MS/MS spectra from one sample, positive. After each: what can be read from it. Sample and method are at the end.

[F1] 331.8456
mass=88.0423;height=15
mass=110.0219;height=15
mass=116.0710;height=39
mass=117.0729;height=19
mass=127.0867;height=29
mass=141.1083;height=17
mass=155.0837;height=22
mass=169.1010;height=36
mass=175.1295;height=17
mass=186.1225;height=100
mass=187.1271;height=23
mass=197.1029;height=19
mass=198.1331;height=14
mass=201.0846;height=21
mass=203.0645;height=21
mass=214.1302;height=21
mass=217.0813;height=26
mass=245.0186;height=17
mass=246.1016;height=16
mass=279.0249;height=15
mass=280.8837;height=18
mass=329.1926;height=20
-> Fragments with one fitting formula: 127.0867 C6H11N2O+, 116.0710 C5H10NO2+. No confident formula. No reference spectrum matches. RT = 1.5 min

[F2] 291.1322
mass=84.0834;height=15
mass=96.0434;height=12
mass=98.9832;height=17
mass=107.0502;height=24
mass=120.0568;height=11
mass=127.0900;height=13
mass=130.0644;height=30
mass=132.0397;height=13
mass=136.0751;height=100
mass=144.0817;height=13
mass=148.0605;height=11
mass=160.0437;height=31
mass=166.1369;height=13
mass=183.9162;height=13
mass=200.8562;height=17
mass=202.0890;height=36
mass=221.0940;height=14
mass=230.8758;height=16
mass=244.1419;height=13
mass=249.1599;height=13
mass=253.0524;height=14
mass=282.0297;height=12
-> Tentative composition C13H20N2NaO4+. Another ion of the same compound would help confirm this. RT = 1.5 min

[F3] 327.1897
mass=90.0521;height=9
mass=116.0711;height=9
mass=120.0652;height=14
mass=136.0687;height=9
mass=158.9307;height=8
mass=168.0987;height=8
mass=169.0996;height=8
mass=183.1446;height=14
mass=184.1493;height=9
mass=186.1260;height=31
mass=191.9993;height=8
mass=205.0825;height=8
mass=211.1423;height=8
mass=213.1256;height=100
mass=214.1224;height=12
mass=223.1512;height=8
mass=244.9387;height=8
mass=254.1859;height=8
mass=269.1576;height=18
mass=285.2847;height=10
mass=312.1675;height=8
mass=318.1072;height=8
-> Fragments with one fitting formula: 120.0652 C4H10NO3+, 116.0711 C5H10NO2+. No confident formula. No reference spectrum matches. RT = 2.0 min

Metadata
Species: Bacteroides fragilis
Mass spectrometer: maXis
Preparation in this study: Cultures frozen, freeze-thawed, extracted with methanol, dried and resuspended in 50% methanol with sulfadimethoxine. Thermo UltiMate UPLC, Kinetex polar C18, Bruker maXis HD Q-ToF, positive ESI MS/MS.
Run details: extract: methanol; method: polar C18 reverse phase, positive ESI, maXis Q-ToF; material: bacterial culture; strain: Bacteroides fragilis 3_1_12; medium: fecal culture medium with bile salts; time: 72 h anaerobic incubation
Project: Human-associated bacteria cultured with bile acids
